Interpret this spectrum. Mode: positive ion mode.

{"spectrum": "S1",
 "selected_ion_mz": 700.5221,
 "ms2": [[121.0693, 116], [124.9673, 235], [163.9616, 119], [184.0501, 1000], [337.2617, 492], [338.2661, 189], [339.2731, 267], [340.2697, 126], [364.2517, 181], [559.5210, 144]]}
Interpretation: Unknown. RT 310 s.

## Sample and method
Acquired on: maXis
Study design: Cross-sectional and some longitudinal sputum samples from adult patients were profiled by untargeted LC-MS/MS to relate sputum metabolome to disease severity and microbiome. Samples were extracted with ethyl acetate/methanol and with ethanol.
This injection: method: C18 reversed-phase, positive ESI, maXis qTOF; run type: blank
Dataset: Cross Sectional CF Sputum Samples
MassIVE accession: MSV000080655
